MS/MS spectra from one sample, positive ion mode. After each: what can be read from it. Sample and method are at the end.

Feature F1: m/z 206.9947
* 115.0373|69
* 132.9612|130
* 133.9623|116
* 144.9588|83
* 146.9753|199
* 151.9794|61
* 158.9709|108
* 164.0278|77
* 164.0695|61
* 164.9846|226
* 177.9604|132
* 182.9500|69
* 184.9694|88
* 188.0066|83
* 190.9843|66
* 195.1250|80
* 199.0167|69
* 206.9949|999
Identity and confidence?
Precursor loses C2H2O to 164.9846. RT 0.5 min.

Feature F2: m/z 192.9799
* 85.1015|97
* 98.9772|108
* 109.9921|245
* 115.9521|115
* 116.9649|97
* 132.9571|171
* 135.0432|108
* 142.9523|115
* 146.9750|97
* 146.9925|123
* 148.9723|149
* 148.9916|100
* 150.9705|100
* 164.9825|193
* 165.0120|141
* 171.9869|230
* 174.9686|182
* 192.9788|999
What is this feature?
Precursor loses H2O to 174.9686, C2H2O to 150.9705, CH2O2 to 146.9750. RT 0.5 min.

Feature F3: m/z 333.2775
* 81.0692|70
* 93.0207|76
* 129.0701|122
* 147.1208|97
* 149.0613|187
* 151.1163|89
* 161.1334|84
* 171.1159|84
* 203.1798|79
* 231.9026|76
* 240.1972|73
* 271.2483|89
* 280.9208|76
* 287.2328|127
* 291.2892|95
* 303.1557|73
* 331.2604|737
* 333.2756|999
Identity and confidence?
Ion formula probably C22H37O2+. This scan alone may not settle the call. RT 0.5 min.

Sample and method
Instrument: maXis
Study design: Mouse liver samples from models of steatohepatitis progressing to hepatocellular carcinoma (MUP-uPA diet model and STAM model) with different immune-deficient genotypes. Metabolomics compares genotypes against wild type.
Run type: blank
Dataset: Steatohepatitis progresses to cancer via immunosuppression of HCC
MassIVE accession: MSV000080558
